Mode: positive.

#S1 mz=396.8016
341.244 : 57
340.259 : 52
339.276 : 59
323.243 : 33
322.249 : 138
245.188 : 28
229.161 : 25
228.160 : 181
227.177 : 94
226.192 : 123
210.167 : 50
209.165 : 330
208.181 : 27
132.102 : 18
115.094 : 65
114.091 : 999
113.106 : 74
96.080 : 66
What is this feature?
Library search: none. No formula scored well. Observed at 239 s.

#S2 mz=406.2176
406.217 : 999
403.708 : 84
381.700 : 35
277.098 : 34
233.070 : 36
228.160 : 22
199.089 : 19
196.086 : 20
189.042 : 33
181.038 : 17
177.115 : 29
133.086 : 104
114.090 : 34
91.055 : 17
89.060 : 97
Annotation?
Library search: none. No formula scored well. Observed at 227 s.

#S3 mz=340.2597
326.281 : 204
227.175 : 253 <C12H23N2O2+>
226.191 : 101 <C12H24N3O+>
213.177 : 262
210.149 : 457 <C12H20NO2+>
209.164 : 376 <C12H21N2O+>
199.181 : 201 <C11H23N2O+>
183.157 : 115
182.154 : 933 <C11H20NO+>
141.114 : 285
128.071 : 72 <C6H10NO2+>
117.139 : 58 <C6H17N2+>
111.043 : 123 <C6H7O2+>
110.059 : 85 <C6H8NO+>
101.115 : 72
100.112 : 999 <C6H14N+>
100.075 : 71 <C5H10NO+>
83.085 : 81 <C6H11+>
Which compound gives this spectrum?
Best ion formula, uncertain: C18H34N3O3+. Observed at 238 s.
Structure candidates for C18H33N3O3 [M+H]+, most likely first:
O=C1CCCCCNC(=O)CCCCC(=O)NCCCCCCN1 (in silico) (23%)
none of these (77%)

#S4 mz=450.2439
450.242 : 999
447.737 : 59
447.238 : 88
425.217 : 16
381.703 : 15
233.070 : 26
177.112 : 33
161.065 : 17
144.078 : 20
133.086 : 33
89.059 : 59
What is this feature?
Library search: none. No formula scored well. Observed at 233 s.

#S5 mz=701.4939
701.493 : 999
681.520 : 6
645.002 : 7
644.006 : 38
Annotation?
Best ion formula, uncertain: C36H66N6NaO6+. Another ion of the same compound would help confirm this. Observed at 232 s.

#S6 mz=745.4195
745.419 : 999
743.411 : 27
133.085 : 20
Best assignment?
Ion formula C32H66NaO17+; adduct and structure open. Another ion of the same compound would help confirm this. Observed at 224 s.

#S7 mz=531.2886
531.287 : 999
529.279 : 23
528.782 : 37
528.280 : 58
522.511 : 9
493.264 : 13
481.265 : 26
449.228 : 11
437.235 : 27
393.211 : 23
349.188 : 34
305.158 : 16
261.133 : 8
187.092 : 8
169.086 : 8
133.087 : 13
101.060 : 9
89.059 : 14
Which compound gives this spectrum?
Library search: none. No formula scored well. Observed at 235 s.

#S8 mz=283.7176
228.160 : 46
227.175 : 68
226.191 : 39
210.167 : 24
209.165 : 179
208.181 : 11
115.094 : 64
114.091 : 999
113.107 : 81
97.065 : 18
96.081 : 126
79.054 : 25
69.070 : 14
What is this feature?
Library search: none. No formula scored well. Observed at 219 s.

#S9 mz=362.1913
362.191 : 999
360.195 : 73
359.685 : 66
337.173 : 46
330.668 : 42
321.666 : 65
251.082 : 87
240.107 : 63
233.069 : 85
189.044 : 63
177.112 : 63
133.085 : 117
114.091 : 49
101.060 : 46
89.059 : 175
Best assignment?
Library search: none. No formula scored well. Observed at 219 s.

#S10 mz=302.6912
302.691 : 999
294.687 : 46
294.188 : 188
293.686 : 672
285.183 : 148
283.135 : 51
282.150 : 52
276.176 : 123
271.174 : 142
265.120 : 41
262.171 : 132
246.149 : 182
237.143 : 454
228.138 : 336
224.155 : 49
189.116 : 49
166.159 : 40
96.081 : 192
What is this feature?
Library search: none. No formula scored well. Observed at 219 s.

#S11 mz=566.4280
566.428 : 999 <C30H56N5O5+ precursor>
550.424 : 34
549.421 : 180
548.418 : 487 <C30H54N5O4+ loss of H2O>
453.345 : 82
452.361 : 36 <C29H46N3O+>
436.336 : 60
435.334 : 187
341.245 : 76
340.264 : 35
339.276 : 75
323.251 : 43
322.249 : 189 <C18H32N3O2+>
228.160 : 120 <C12H22NO3+>
227.177 : 34
226.191 : 72 <C12H24N3O+>
209.165 : 168 <C12H21N2O+>
114.091 : 117 <C6H12NO+>
Identity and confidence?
Ion C30H56N5O5+, likely [M+H]+ of C30H55N5O5; structure open. Observed at 219 s.
Structure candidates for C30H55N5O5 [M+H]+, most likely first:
O=C1CCCCCNC(=O)CCCCCNC(=O)CCCCCNC(=O)CCCCCNC(=O)CCCCCN1 (45%)
none of these (55%)

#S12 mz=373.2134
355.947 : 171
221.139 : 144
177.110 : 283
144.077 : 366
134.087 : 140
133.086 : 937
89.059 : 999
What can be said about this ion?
Reads as magnesium adduct ion (MgC17H35NO4S+). Observed at 224 s.

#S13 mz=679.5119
679.512 : 999 <C36H67N6O6+ precursor>
663.506 : 23
662.504 : 132
661.502 : 324 <C36H65N6O5+ loss of H2O>
566.428 : 50 <C30H56N5O5+>
549.420 : 30
548.417 : 71 <C30H54N5O4+>
454.327 : 27 <C24H44N3O5+>
452.362 : 24
436.336 : 23
435.334 : 70
341.244 : 55 <C19H29N6+>
339.276 : 32 <C18H35N4O2+>
323.250 : 23
322.250 : 97 <C20H34O3+•>
228.159 : 51 <C12H22NO3+>
209.165 : 86 <C12H21N2O+>
114.091 : 47 <C6H12NO+>
Annotation?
Best ion formula, uncertain: C36H67N6O6+. Observed at 230 s.

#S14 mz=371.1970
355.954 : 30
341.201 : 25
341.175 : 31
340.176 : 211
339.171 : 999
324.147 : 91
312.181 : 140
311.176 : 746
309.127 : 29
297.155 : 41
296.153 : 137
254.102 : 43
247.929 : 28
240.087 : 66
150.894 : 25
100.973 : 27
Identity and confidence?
Ion formula C21H27N2O4+; adduct and structure open. Observed at 263 s.

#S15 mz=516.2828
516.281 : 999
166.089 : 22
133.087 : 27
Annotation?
Best ion formula, uncertain: C22H46NO10S+. This scan alone may not settle the call. Observed at 242 s.

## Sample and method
Source given for the study: Marine Sediment
Instrument: impact
Sample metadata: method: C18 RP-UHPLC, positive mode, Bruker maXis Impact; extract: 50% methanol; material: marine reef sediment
Data set: SEED Sediment Samples Dec 2018
